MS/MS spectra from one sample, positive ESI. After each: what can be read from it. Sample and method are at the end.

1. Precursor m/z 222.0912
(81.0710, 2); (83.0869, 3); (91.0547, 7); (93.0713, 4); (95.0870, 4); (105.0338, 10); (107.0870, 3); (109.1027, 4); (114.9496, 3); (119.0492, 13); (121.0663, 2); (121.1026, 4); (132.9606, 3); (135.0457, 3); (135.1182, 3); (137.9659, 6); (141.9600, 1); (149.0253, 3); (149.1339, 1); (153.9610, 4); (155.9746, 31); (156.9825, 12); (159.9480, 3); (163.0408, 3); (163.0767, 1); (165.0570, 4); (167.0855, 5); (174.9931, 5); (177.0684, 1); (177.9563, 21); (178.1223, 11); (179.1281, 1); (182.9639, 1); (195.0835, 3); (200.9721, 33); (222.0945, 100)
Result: Reads as iron adduct ion (FeC8H22O3+). Estimated probability 0.62. RT 5.2 min.

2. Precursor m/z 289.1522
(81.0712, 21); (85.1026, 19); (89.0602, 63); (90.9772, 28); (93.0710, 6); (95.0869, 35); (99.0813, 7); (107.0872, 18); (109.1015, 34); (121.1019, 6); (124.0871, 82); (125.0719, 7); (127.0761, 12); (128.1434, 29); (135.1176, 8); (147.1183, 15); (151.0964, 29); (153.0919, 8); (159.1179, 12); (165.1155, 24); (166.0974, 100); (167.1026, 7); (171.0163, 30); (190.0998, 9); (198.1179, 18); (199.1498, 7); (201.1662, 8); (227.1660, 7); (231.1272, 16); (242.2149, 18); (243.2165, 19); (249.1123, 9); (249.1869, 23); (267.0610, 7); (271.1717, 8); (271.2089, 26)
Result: By mass alone: 166.0974 C8H12N3O+, 159.1179 C12H15+, 153.0919 C9H13O2+, 135.1176 C10H15+, 128.1434 C8H18N+, 127.0761 C7H11O2+, 125.0719 C6H9N2O+, 124.0871 C6H10N3+, 121.1019 C9H13+, 109.1015 C8H13+, 99.0813 C6H11O+, 89.0602 C4H9O2+. Commonly read as 89.0602 (polyethylene glycol unit), though other structures fit. RT 5.2 min.

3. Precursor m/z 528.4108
(85.1017, 27) [C6H13+]; (87.0453, 4); (89.0602, 100) [C4H9O2+]; (90.0645, 4); (117.0926, 7); (133.0859, 58) [C6H13O3+]; (134.0910, 5); (140.0697, 5); (141.1647, 3); (177.1121, 17) [C8H17O4+]; (221.1414, 4); (229.2162, 8) [C14H29O2+]; (273.2463, 5); (371.2282, 6) [C16H35O9+ loss of C10H23N]; (511.3850, 13) [C26H55O9+ loss of NH3]; (512.3964, 5)
Result: [M+NH4]+ of C26H54O9; a weak lead is CCCCCCCCCCOCCOCCOCCOCCOCCOCCOCCOCCO or something close to it. Estimated probability 0.69. RT 5.2 min.
Chance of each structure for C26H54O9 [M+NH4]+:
CCCCCCCCCCOCCOCCOCCOCCOCCOCCOCCOCCO (0.69)
not listed (0.31)

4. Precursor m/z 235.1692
(81.0705, 1) [C6H9+ loss of C9H14O2]; (83.0861, 1) [C6H11+ loss of C9H12O2]; (93.0702, 1); (95.0860, 2) [C7H11+ loss of C8H12O2]; (97.1015, 1); (107.0859, 1); (109.1016, 1) [C8H13+ loss of C7H10O2]; (121.1014, 1) [C9H13+ loss of C6H10O2]; (123.0442, 1) [C7H7O2+ loss of C8H16]; (123.1170, 1); (135.1169, 1) [C10H15+ loss of C5H8O2]; (137.1325, 1); (149.1322, 1); (179.1065, 23) [C11H15O2+ (piece *c1cc(C=O)cc(C(C)(C)C)c1O)]; (180.1098, 4); (217.1954, 1); (219.2105, 1); (235.1691, 100) [C15H23O2+ precursor]
Result: Likely 3,5-Ditert-butyl-4-hydroxybenzaldehyde, CC(C)(C)c1cc(C=O)cc(C(C)(C)C)c1O (C15H22O2, [M+H]+). Estimated probability 0.87. RT 5.2 min.
Chance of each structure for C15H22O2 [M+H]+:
3,5-Ditert-butyl-4-hydroxybenzaldehyde, CC(C)(C)c1cc(C=O)cc(C(C)(C)C)c1O (0.87)
3,5-Di-tert-butylsalicylaldehyde, CC(C)(C)c1cc(C=O)c(O)c(C(C)(C)C)c1 (0.05)
not listed (0.08)

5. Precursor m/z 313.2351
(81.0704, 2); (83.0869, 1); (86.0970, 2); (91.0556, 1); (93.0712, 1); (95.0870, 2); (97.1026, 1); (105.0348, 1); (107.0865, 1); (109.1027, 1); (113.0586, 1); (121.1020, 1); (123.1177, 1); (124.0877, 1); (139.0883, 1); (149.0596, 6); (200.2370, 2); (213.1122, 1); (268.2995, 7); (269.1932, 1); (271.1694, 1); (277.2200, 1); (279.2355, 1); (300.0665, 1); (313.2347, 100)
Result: By mass alone: 107.0865 C8H11+, 86.0970 C5H12N+, 81.0704 C6H9+. Commonly read as 86.0970 (leucine or isoleucine immonium), though other structures fit. RT 5.2 min.

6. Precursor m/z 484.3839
(80.9490, 3); (81.0711, 2); (85.1016, 22) [C6H13+]; (87.0452, 3); (89.0602, 100) [C4H9O2+]; (90.0640, 5); (95.0868, 3); (97.1023, 2); (99.1179, 3); (109.1020, 3); (117.0924, 5); (119.0869, 2); (133.0860, 58) [C6H13O3+]; (134.0907, 3); (140.0696, 2); (141.1647, 7) [C10H21+]; (143.8261, 2); (177.1121, 20) [C8H17O4+]; (185.1924, 3); (221.1399, 3); (229.2184, 5); (269.2286, 2); (273.2456, 5); (313.2789, 12); (327.2052, 13); (442.3126, 3); (447.3509, 4); (467.3585, 25) [C24H51O8+ loss of NH3]; (468.3654, 5); (475.0830, 2)
Result: [M+NH4]+ of C24H50O8; a weak lead is CCCCCCCCCCOCCOCCOCCOCCOCCOCCOCCO or something close to it. Class: Organooxygen compounds. Estimated probability 0.64. RT 5.2 min.
Chance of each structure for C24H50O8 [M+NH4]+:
CCCCCCCCCCOCCOCCOCCOCCOCCOCCOCCO (0.64)
not listed (0.36)

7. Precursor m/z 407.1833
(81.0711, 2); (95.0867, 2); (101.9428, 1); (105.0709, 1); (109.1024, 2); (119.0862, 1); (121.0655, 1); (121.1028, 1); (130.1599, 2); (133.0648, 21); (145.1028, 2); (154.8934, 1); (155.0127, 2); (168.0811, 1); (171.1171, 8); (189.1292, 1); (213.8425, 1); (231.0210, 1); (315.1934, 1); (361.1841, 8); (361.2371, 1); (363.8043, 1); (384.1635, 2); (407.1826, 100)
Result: By mass alone: 171.1171 C13H15+, 130.1599 C8H20N+, 121.0655 C8H9O+, 119.0862 C9H11+, 105.0709 C8H9+. RT 5.2 min.

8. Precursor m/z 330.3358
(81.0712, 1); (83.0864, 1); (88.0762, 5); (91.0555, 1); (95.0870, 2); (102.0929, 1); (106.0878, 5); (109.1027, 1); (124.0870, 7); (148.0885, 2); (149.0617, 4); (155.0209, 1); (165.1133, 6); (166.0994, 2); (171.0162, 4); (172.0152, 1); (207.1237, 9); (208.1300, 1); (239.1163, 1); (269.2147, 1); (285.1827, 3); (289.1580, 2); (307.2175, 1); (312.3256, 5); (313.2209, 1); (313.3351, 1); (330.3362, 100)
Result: The ion is C20H44NO2+. This scan alone may not settle the call. RT 5.2 min.

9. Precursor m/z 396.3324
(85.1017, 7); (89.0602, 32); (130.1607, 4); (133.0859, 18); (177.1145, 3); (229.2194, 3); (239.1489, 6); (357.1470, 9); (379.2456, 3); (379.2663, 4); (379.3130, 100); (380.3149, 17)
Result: The ion is C20H46NO6+. This scan alone may not settle the call. Some main peaks are unassigned, so the spectrum may be mixed. RT 5.2 min.

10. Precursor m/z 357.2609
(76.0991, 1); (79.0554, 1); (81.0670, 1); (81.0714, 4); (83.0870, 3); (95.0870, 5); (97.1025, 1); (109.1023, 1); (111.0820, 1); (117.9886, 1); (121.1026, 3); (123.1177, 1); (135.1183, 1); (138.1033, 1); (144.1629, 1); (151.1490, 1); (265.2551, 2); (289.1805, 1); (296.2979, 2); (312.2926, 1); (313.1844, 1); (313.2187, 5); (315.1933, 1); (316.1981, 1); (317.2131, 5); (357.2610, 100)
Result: Tentative composition C18H38NaO5+. This ion alone may not settle the call. RT 5.2 min.

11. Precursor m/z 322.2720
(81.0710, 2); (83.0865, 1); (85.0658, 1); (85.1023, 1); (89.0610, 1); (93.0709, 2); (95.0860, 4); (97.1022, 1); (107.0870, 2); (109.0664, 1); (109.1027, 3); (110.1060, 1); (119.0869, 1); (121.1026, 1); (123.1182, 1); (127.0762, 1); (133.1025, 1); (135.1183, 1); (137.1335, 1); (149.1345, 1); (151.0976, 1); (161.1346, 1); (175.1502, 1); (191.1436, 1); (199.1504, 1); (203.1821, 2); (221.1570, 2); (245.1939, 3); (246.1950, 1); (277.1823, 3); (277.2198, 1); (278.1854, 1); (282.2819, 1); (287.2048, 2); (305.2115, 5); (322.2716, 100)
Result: By mass alone: 97.1022 C7H13+, 95.0860 C7H11+, 93.0709 C7H9+, 85.0658 C5H9O+, 83.0865 C6H11+. RT 5.2 min.

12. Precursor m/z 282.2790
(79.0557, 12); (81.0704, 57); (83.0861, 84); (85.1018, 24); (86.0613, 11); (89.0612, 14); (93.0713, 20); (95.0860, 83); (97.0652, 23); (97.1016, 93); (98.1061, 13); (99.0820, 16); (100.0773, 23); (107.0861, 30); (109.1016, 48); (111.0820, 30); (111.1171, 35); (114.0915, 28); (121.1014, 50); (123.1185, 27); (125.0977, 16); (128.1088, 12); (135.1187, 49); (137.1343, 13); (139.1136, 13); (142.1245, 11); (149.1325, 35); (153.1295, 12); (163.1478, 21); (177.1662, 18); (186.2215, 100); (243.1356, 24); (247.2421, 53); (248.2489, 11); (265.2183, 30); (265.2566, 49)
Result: Neutral losses: H2O + NH3 to 247.2421. By mass alone: 111.1171 C8H15+, 109.1016 C8H13+, 97.1016 C7H13+, 97.0652 C6H9O+, 95.0860 C7H11+, 85.1018 C6H13+, 83.0861 C6H11+, 81.0704 C6H9+. RT 5.2 min.

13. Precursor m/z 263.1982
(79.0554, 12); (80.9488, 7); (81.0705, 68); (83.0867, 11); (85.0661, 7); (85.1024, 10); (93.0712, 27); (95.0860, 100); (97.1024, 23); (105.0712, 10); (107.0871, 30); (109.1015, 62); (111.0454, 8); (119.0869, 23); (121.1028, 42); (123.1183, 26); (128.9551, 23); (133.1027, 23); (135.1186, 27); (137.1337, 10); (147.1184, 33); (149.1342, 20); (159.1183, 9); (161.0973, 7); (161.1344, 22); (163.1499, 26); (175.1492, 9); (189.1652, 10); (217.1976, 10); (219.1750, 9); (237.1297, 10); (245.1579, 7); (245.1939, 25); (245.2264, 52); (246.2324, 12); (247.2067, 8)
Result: By mass alone: 137.1337 C10H17+, 109.1015 C8H13+, 95.0860 C7H11+, 81.0705 C6H9+. RT 5.2 min.

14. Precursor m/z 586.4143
(83.0867, 6) [C6H11+]; (85.1017, 38) [C6H13+]; (89.0602, 100) [C4H9O2+]; (90.0645, 4); (117.0924, 8); (133.0769, 8); (133.0859, 58) [C6H13O3+]; (171.1758, 7) [C11H23O+]; (177.1148, 21) [C11H15NO+•]; (205.1102, 19) [C12H15NO2+•]; (215.2026, 6); (250.2564, 17); (259.2274, 6) [C15H31O3+]; (315.1968, 38) [C20H27O3+]; (451.3215, 5); (555.6058, 4)
Result: Tentative composition C28H60NO11+. Estimated probability 0.89. RT 5.2 min.

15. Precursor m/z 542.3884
(80.9487, 2); (81.0713, 2); (83.0866, 2); (85.1017, 27) [C6H13+]; (87.0452, 2); (89.0602, 100) [C4H9O2+]; (104.1083, 2); (117.0925, 11); (127.1494, 2); (133.0860, 43) [C6H13O3+]; (146.1188, 3); (171.1761, 6); (177.1150, 13) [C11H15NO+•]; (205.1100, 11) [C12H15NO2+•]; (215.2032, 13); (221.1403, 3); (239.1529, 3); (259.2297, 8); (283.1773, 3); (371.2300, 6) [C16H35O9+ loss of C10H21NO]; (497.3770, 10); (498.3802, 3); (523.4218, 3); (542.3932, 19) [C26H56NO10+ precursor]
Result: Tentative composition C26H56NO10+. The call may need more than this one scan. Estimated probability 0.52. RT 5.3 min.
Chance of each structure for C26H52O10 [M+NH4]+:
CC(=O)OCC(C)OCC(C)OCC(C)OCC(C)OCC(C)OCC(C)OCC(C)OCC(C)O (in silico) (0.07)
CC(=O)OCCCOCCCOCCCOCCCOCCCOCCCOCCCOCCCO (0.04)
not listed (0.89)

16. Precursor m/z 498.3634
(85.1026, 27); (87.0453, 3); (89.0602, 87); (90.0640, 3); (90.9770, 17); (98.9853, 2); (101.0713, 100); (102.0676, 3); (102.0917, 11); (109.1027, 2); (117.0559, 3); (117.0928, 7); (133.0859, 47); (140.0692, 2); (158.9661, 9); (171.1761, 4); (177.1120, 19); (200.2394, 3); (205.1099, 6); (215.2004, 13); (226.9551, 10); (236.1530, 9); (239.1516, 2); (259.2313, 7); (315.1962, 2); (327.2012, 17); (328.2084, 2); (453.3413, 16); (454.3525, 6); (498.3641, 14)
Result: By mass alone: 102.0917 C5H12NO+, 101.0713 C4H9N2O+, 89.0602 C4H9O2+. Commonly read as 89.0602 (polyethylene glycol unit), though other structures fit. RT 5.3 min.

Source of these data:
MS platform: Q Exactive
This injection: run type: blank
Title: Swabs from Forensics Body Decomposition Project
